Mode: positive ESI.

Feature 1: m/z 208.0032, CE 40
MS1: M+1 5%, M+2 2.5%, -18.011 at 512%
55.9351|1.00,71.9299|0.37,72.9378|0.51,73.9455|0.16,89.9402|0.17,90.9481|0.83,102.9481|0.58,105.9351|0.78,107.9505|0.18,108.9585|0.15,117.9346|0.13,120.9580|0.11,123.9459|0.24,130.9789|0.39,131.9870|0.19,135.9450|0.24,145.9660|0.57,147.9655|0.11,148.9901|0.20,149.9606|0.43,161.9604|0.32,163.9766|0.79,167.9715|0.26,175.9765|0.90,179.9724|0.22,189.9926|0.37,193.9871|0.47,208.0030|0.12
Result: Likely inorganic or metal-containing ion. (p = 0.80). Retention time: 63 s.

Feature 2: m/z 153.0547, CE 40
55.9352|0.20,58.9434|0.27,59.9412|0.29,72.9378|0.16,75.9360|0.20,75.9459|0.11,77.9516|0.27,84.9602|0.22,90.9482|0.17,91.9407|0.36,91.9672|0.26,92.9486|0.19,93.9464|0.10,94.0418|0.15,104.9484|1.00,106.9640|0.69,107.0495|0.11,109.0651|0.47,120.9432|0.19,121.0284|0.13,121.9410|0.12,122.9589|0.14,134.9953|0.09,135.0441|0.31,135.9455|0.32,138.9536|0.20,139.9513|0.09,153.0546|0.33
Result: Ion C8H9O3+, likely [M+H]+ of C8H8O3; structure open. Much of the strong signal is not assigned to this ion. The spectrum may be mixed. Retention time: 65 s.

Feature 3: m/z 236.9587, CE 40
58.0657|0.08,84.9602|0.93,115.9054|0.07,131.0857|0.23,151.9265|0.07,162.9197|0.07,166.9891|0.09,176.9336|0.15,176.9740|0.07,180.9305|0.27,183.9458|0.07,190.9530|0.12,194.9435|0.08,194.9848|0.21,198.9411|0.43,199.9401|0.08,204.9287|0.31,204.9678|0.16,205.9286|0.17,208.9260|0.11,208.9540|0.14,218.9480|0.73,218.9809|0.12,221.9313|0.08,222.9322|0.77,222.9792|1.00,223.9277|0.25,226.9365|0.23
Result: Likely inorganic or metal-containing ion. (p = 0.80) The spectrum may be mixed. Retention time: 70 s.

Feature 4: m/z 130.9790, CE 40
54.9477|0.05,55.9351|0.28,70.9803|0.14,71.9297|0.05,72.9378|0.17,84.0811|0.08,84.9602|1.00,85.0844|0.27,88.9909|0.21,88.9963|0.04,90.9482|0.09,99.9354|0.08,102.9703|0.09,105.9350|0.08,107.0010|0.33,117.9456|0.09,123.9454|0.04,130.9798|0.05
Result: Likely inorganic or metal-containing ion. (p = 0.80) The spectrum may be mixed. Retention time: 70 s.

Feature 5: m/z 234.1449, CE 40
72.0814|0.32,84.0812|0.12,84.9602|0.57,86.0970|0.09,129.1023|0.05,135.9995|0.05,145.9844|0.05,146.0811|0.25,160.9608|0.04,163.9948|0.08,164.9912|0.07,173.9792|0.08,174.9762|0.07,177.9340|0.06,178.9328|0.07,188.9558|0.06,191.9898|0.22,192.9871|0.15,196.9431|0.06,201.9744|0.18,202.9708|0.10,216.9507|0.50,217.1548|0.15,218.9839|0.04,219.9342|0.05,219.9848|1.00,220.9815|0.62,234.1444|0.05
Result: Ion formula probably C9H20N3O4+. This spectrum alone may not be enough to confirm it. Much of the strong signal is not assigned to this ion. The spectrum may be mixed. Retention time: 71 s.

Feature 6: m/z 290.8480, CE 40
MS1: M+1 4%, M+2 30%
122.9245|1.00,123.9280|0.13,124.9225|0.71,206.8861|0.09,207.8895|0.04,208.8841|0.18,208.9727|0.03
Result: Likely inorganic or metal-containing ion. (p = 0.80). Retention time: 74 s.

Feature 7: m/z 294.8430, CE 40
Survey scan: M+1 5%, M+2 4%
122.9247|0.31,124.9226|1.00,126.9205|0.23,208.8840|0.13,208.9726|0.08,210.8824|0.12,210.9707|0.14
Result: Likely inorganic or metal-containing ion. (p = 0.80). Retention time: 74 s.

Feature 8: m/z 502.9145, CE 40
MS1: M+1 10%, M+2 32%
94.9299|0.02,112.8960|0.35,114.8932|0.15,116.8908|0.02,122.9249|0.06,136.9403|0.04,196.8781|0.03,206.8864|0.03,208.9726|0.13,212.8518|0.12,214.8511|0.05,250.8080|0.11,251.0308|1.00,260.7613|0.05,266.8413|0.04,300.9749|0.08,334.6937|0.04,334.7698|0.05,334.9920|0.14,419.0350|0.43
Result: Likely inorganic or metal-containing ion. (p = 0.80). Retention time: 75 s.

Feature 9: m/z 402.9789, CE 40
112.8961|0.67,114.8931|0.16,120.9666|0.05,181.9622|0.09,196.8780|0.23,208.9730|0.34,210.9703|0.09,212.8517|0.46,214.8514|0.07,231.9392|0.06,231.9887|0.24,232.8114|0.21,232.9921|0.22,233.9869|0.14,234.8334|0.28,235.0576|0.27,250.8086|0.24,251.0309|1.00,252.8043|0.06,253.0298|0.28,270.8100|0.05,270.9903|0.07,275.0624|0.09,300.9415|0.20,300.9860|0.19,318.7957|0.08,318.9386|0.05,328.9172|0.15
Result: Likely inorganic or metal-containing ion. (p = 0.65) The spectrum may be mixed. Retention time: 75 s.

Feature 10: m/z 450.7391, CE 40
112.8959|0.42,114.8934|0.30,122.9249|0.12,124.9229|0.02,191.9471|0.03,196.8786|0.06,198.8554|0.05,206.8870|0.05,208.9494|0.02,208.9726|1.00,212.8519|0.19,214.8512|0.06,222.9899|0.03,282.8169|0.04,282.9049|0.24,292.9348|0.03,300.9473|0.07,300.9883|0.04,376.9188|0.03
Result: Likely inorganic or metal-containing ion. (p = 0.65) The spectrum may be mixed. Retention time: 75 s.

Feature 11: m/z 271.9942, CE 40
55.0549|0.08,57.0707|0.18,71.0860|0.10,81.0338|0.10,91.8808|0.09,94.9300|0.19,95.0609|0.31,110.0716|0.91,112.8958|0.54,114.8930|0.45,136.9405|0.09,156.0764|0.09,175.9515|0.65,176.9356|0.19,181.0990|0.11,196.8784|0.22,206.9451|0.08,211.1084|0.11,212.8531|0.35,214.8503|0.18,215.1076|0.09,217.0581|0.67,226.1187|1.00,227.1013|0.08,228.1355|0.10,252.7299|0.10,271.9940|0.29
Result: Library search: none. Formula: undetermined. By mass alone: 81.0338 C5H5O+, 71.0860 C5H11+, 55.0549 C4H7+. The spectrum may be mixed. Retention time: 76 s.

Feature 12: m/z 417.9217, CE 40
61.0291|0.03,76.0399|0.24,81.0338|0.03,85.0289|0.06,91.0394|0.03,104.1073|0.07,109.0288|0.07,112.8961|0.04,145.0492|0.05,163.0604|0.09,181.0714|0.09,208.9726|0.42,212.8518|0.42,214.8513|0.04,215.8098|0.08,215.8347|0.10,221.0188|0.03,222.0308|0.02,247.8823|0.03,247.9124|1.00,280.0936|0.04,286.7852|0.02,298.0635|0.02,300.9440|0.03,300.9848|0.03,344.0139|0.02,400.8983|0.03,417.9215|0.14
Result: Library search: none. Formula: undetermined. By mass alone: 109.0288 C6H5O2+, 104.1073 C5H14NO+, 85.0289 C4H5O2+, 76.0399 C2H6NO2+. Retention time: 77 s.

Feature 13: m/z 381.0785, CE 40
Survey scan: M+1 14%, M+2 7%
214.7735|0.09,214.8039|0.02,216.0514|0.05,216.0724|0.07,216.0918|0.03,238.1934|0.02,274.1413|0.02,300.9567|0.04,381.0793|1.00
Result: Ion formula probably C15H18NaO10+. This scan alone may not settle the call. Retention time: 78 s.

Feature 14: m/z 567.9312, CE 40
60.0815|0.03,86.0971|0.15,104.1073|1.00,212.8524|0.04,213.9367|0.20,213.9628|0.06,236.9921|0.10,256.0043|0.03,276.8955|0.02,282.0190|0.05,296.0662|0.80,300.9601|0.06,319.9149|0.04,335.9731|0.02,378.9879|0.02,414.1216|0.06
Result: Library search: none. Formula: undetermined. By mass alone: 104.1073 C5H14NO+, 86.0971 C5H12N+. Retention time: 79 s.

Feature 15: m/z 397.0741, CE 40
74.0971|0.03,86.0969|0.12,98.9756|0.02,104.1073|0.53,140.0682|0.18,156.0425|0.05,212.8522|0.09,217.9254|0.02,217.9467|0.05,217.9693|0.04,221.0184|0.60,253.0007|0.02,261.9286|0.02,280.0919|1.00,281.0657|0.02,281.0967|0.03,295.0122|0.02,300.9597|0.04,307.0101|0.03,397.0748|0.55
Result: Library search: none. Formula: undetermined. By mass alone: 104.1073 C5H14NO+, 86.0969 C5H12N+. Retention time: 80 s.

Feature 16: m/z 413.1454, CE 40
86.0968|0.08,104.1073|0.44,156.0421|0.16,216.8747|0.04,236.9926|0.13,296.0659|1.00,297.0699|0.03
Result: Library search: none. Formula: undetermined. By mass alone: 104.1073 C5H14NO+, 86.0968 C5H12N+. Retention time: 81 s.

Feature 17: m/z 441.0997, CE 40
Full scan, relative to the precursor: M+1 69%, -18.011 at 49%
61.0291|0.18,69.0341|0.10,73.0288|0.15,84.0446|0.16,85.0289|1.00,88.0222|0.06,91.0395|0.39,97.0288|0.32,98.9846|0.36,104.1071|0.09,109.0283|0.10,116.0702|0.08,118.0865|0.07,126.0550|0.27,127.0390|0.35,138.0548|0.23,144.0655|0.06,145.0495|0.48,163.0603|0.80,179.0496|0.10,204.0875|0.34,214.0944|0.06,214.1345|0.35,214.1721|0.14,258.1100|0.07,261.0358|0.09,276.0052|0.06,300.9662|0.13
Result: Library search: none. Formula: undetermined. By mass alone: 144.0655 C6H10NO3+, 127.0390 C6H7O3+, 126.0550 C6H8NO2+, 118.0865 C5H12NO2+, 104.1071 C5H14NO+, 97.0288 C5H5O2+, 91.0395 C3H7O3+, 85.0289 C4H5O2+, 84.0446 C4H6NO+, 73.0288 C3H5O2+, 69.0341 C4H5O+, 61.0291 C2H5O2+. Retention time: 83 s.

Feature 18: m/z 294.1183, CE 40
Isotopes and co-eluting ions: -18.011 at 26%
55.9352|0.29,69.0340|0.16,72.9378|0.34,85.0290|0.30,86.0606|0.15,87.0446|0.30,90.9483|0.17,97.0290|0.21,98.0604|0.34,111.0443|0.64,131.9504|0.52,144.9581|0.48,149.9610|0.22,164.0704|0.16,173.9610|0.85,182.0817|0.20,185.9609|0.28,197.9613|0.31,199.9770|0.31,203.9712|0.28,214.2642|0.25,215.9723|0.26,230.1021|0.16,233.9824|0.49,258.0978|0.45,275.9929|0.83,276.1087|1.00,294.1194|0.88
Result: Likely iron adduct ion: FeC11H28NO2S+. (p = 0.83). Retention time: 88 s.

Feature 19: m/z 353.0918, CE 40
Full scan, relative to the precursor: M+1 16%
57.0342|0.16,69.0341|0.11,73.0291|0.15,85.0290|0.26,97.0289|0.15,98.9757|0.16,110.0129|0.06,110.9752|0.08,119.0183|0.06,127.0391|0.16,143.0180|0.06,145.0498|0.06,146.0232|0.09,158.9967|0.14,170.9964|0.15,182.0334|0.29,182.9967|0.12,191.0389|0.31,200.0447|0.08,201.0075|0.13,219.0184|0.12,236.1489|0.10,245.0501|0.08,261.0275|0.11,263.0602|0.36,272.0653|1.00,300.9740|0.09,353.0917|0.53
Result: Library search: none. Formula: undetermined. Mass differences fit C6H10O5 to 191.0389. By mass alone: 127.0391 C6H7O3+, 97.0289 C5H5O2+, 85.0290 C4H5O2+, 73.0291 C3H5O2+, 69.0341 C4H5O+, 57.0342 C3H5O+. Retention time: 89 s.

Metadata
Source: Triticum aestivum
Instrument: Thermo Q Exactive HF-X Orbitrap
Sample metadata: method: positive polarity, C18; extract: 80% methanol; material: grain; strain: Zhoumai 22; chromatography: Reversed phase; Thermo Hypersil GOLD C18 (100 x 2.1mm, 1.9um); cultivar: ZM22
Study: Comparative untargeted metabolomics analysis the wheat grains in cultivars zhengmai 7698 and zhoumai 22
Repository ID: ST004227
